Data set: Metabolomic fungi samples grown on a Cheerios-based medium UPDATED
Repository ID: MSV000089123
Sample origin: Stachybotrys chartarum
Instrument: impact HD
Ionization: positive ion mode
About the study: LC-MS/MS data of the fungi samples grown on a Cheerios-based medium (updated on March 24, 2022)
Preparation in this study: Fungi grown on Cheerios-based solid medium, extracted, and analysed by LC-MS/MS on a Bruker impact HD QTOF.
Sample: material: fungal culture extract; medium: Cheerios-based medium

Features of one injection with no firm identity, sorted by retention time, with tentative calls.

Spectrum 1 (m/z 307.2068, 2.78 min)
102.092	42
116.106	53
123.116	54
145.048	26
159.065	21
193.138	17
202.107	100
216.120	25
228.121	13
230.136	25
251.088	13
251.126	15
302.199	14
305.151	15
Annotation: Formula: undetermined. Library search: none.

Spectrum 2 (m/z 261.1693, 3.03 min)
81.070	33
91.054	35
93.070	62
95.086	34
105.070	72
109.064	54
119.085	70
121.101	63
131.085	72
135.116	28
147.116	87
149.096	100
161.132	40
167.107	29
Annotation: Ion formula probably C13H25O5+.
Fragment ions: 81.070 C6H9+; 91.054 C7H7+; 93.070 C7H9+; 95.086 C7H11+; 105.070 C8H9+; 109.064 C7H9O+; 119.085 C9H11+; 121.101 C9H13+; 131.085 C10H11+; 135.116 C10H15+; 147.116 C11H15+; 149.096 C10H13O+; 161.132 C12H17+; 167.107 C10H15O2+

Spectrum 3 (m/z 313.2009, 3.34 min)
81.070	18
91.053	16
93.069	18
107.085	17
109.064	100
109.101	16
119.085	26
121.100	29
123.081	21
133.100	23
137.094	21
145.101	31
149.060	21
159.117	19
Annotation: Ion C17H29O5+, likely [M+H]+ of C17H28O5; structure open.
Fragment ions: 81.070 C6H9+; 91.053 C7H7+; 93.069 C7H9+; 107.085 C8H11+; 109.064 C7H9O+; 109.101 C8H13+; 119.085 C9H11+; 121.100 C9H13+; 133.100 C10H13+; 145.101 C11H13+; 149.060 C9H9O2+; 159.117 C12H15+

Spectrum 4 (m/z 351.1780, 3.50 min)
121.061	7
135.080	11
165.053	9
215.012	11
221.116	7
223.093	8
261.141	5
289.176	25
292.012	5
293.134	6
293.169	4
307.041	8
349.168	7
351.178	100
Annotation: Ion formula probably C19H27O6+. A better scan would help confirm this.

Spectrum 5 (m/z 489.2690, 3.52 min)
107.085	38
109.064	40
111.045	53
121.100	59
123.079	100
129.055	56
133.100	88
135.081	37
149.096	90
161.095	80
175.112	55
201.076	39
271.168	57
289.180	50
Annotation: By mass alone: 135.081 C9H11O+, 111.045 C6H7O2+, 107.085 C8H11+. Formula: undetermined. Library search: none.

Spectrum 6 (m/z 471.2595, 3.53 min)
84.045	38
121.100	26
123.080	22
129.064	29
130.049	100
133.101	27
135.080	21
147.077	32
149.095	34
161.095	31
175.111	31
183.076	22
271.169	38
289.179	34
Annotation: By mass alone: 133.101 C10H13+, 84.045 C4H6NO+. Often a marker: 84.045 (glutamate or glutamine fragment); isomers are possible. Formula: undetermined. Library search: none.

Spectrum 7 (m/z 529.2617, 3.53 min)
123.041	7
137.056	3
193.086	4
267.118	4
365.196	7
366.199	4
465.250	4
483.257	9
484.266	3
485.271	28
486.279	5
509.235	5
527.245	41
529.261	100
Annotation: Mass differences fit CO2 to 485.271, CH2O2 to 483.257. Formula: undetermined. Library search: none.

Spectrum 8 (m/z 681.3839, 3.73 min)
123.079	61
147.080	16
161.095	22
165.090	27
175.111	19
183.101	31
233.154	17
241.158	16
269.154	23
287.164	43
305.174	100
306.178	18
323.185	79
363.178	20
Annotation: Ion formula probably C36H57O12+.
Fragment ions: 147.080 C10H11O+; 161.095 C11H13O+; 165.090 C10H13O2+; 175.111 C12H15O+; 183.101 C10H15O3+; 233.154 C15H21O2+; 241.158 C17H21O+; 269.154 C18H21O2+; 287.164 C18H23O3+; 305.174 C18H25O4+; 323.185 C18H27O5+; 363.178 C20H27O6+

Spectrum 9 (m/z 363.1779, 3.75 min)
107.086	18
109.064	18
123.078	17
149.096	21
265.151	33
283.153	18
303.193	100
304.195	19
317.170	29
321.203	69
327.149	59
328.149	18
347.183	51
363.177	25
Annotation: Ion formula probably C18H28NaO6+.
Fragment ions: 107.086 C8H11+; 109.064 C7H9O+; 149.096 C10H13O+; 317.170 C17H26NaO4+; 363.177 C18H28NaO6+ precursor

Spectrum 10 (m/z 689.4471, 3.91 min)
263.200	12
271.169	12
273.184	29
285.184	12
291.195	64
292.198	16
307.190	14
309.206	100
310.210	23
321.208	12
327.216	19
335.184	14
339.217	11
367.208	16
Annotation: Formula: undetermined. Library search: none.

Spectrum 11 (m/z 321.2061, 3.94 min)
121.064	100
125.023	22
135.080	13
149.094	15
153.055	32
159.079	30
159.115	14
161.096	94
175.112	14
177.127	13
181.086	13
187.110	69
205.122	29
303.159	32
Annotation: Ion C19H29O4+, likely [M+H]+ of C19H28O4; structure open.
Fragment ions: 121.064 C8H9O+; 125.023 C6H5O3+; 135.080 C9H11O+; 153.055 C8H9O3+; 159.079 C11H11O+; 159.115 C12H15+; 161.096 C11H13O+; 175.112 C12H15O+; 177.127 C12H17O+; 181.086 C10H13O3+; 187.110 C13H15O+; 205.122 C13H17O2+

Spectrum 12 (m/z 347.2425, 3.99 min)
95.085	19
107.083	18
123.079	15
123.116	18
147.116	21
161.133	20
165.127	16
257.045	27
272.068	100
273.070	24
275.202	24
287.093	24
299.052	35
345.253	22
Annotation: By mass alone: 161.133 C12H17+, 147.116 C11H15+, 95.085 C7H11+. Formula: undetermined. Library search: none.

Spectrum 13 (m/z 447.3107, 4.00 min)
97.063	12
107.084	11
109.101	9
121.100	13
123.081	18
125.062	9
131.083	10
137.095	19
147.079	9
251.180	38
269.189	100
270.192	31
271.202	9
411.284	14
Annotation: Ion formula probably C27H43O5+. A better scan would help confirm this.
Fragment ions: 107.084 C8H11+; 109.101 C8H13+; 121.100 C9H13+; 137.095 C9H13O+; 269.189 C19H25O+

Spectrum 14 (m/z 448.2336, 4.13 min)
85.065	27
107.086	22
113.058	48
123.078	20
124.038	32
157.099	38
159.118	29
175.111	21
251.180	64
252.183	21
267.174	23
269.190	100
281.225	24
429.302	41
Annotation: Ion formula probably C24H34NO7+.
Fragment ions: 85.065 C5H9O+; 107.086 C8H11+; 113.058 C6H9O2+; 124.038 C6H6NO2+; 159.118 C12H15+; 175.111 C12H15O+; 251.180 C19H23+; 267.174 C19H23O+; 269.190 C19H25O+; 281.225 C21H29+

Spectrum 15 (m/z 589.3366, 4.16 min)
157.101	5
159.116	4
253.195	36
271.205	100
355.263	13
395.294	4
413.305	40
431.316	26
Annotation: Mass differences fit C6H8O6 to 413.305. By mass alone: 157.101 C12H13+. Formula candidates: C33H49O9+ (score 0.26, explains 97%). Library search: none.

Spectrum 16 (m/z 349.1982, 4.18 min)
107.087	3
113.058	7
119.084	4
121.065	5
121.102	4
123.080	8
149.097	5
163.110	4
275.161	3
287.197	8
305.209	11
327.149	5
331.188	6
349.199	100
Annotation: Ion formula probably C18H30NaO5+.
Fragment ions: 113.058 C6H9O2+; 121.065 C8H9O+; 121.102 C9H13+; 149.097 C10H13O+; 163.110 C11H15O+; 287.197 C17H28NaO2+; 305.209 C17H30NaO3+; 331.188 C18H28NaO4+; 349.199 C18H30NaO5+ precursor

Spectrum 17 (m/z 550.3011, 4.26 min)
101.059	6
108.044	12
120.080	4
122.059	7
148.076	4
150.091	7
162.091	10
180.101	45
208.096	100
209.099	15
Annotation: Ion formula probably C29H44NO9+.
Fragment ions: 101.059 C5H9O2+; 108.044 C6H6NO+; 120.080 C8H10N+; 122.059 C7H8NO+; 148.076 C9H10NO+; 150.091 C9H12NO+; 162.091 C10H12NO+; 180.101 C10H14NO2+; 208.096 C11H14NO3+

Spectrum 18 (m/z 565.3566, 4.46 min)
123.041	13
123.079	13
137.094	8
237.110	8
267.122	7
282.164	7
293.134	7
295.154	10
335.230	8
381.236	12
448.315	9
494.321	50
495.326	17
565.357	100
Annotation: Ion C27H50N4NaO7+, likely [M+Na]+ of C27H50N4O7; structure open. This ion alone may not settle the call.
Fragment ions: 137.094 C7H14NaO+; 282.164 C10H24N3O6+; 565.357 C27H50N4NaO7+ precursor

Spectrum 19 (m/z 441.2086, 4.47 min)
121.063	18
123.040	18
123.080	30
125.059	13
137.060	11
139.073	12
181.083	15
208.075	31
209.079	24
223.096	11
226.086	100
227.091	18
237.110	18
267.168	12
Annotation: Formula: undetermined. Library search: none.

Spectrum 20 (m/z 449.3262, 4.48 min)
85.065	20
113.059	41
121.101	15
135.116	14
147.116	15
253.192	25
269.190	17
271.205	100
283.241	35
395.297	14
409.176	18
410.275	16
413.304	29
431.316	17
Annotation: Ion C27H45O5+, likely [M+H]+ of C27H44O5; structure open.
Fragment ions: 85.065 C5H9O+; 113.059 C6H9O2+; 121.101 C9H13+; 135.116 C10H15+; 147.116 C11H15+; 271.205 C19H27O+; 283.241 C21H31+; 413.304 C27H41O3+; 431.316 C27H43O4+

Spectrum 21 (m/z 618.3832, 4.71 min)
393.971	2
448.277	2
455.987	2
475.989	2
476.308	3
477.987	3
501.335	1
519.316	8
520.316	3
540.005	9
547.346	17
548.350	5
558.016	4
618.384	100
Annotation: Ion C30H53N5NaO7+, likely [M+Na]+ of C30H53N5O7; structure open. A better scan would help confirm this.
Ranked candidates for C30H53N5O7 [M+Na]+: 0.13 Isariin B, CCCCCCC1CC(=O)NCC(=O)NC(C(C)C)C(=O)NC(CC(C)C)C(=O)NC(C)C(=O)NC(C(C)C)C(=O)O1; 0.07 CCCCC(C)C1CC(=O)NCC(=O)NC(C(C)C)C(=O)NC(CC(C)C)C(=O)NC(C)C(=O)NC(C(C)C)C(=O)O1; 0.80 not listed

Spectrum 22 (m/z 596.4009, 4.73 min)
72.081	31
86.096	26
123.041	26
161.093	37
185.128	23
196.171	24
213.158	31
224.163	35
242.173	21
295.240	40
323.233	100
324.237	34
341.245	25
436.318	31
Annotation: Ion formula probably C30H54N5O7+.
Fragment ions: 72.081 C4H10N+; 86.096 C5H12N+; 161.093 C6H13N2O3+; 185.128 C9H17N2O2+; 295.240 C22H31+; 323.233 C18H31N2O3+
Ranked candidates for C30H53N5O7 [M+H]+: 0.27 Isariin B, CCCCCCC1CC(=O)NCC(=O)NC(C(C)C)C(=O)NC(CC(C)C)C(=O)NC(C)C(=O)NC(C(C)C)C(=O)O1; 0.15 CCCCC(C)C1CC(=O)NCC(=O)NC(C(C)C)C(=O)NC(CC(C)C)C(=O)NC(C)C(=O)NC(C(C)C)C(=O)O1; 0.06 emericellamide D, CCCCCCC(C)C1CC(=O)NCC(=O)NC(C(C)C)C(=O)NC(CC(C)C)C(=O)NC(C)C(=O)NC(C)C(=O)O1; 0.06 emericellamide C, CCCCCCCC1OC(=O)C(C)NC(=O)C(C)NC(=O)C(CC(C)C)NC(=O)C(C(C)C)NC(=O)CNC(=O)C1C; 0.46 not listed

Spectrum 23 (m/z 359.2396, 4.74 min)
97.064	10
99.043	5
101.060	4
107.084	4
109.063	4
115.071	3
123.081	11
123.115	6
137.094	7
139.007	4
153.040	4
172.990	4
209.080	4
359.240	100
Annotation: Formula: undetermined. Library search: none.

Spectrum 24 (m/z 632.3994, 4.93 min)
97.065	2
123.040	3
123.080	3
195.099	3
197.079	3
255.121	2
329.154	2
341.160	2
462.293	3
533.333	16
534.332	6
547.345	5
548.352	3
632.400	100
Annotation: Ion formula probably C31H55N5NaO7+.
Fragment ions: 97.065 C6H9O+; 195.099 C9H16NaO3+; 632.400 C31H55N5NaO7+ precursor

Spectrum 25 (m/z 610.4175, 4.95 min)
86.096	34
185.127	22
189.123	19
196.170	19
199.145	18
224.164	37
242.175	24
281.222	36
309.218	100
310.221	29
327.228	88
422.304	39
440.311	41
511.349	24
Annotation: Ion C31H56N5O7+, likely [M+H]+ of C31H55N5O7; structure open.
Fragment ions: 86.096 C5H12N+; 185.127 C9H17N2O2+; 189.123 C8H17N2O3+; 196.170 C12H22NO+; 199.145 C10H19N2O2+; 224.164 C13H22NO2+; 242.175 C13H24NO3+; 281.222 C16H29N2O2+; 309.218 C17H29N2O3+; 327.228 C17H31N2O4+; 422.304 C28H40NO2+; 440.311 C23H42N3O5+; 511.349 C26H47N4O6+
Ranked candidates for C31H55N5O7 [M+H]+: 0.21 CCCCCCCC1CC(=O)NCC(=O)NC(C(C)C)C(=O)NC(CC(C)C)C(=O)NC(C)C(=O)NC(C(C)C)C(=O)O1; 0.03 CCCCCC(C)C1CC(=O)NCC(=O)NC(C(C)C)C(=O)NC(CC(C)C)C(=O)NC(C)C(=O)NC(C(C)C)C(=O)O1 (in silico); 0.76 not listed

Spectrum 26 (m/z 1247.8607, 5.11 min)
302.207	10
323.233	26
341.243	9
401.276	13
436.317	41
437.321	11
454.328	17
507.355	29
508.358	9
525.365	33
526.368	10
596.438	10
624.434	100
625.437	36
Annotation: Ion formula probably C64H115N10O14+. Some main peaks are unassigned, so the spectrum may be mixed.

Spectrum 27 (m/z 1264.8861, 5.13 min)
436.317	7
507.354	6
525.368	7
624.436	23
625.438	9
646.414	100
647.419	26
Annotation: Ion formula probably C64H118N11O14+. This ion alone may not settle the call. Some main peaks are unassigned, so the spectrum may be mixed.

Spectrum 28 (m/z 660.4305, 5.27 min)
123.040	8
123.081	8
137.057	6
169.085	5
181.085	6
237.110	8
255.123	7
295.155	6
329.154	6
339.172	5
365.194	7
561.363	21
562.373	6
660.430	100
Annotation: [M+Na]+ of C33H59N5O7; a weak lead is Isariin, CCCCCCCCCC1CC(=O)NCC(=O)NC(C(C)C)C(=O)NC(CC(C)C)C(=O)NC(C)C(=O)NC(C(C)C)C(=O)O1 or something close to it. Class: Peptidomimetics. A better scan would help confirm this.
Fragment ions: 137.057 C6H10NaO2+; 181.085 C10H13O3+; 660.430 C33H59N5NaO7+ precursor
Ranked candidates for C33H59N5O7 [M+Na]+: 0.13 Isariin, CCCCCCCCCC1CC(=O)NCC(=O)NC(C(C)C)C(=O)NC(CC(C)C)C(=O)NC(C)C(=O)NC(C(C)C)C(=O)O1; 0.04 CCCCCCCC(C)C1CC(=O)NCC(=O)NC(C(C)C)C(=O)NC(CC(C)C)C(=O)NC(C)C(=O)NC(C(C)C)C(=O)O1 (in silico); 0.83 not listed

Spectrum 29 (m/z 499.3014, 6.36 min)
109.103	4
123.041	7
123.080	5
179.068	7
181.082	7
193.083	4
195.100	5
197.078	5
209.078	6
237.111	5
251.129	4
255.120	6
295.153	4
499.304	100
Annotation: Ion formula probably C28H44NaO6+. A better scan would help confirm this.
Fragment ions: 179.068 C8H12NaO3+; 193.083 C9H14NaO3+; 197.078 C8H14NaO4+; 209.078 C9H14NaO4+; 237.111 C13H17O4+; 499.304 C28H44NaO6+ precursor

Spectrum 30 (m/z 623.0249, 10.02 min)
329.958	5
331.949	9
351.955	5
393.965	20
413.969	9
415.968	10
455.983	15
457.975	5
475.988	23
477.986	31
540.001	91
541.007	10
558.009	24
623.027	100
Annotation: Likely inorganic or metal-containing ion.
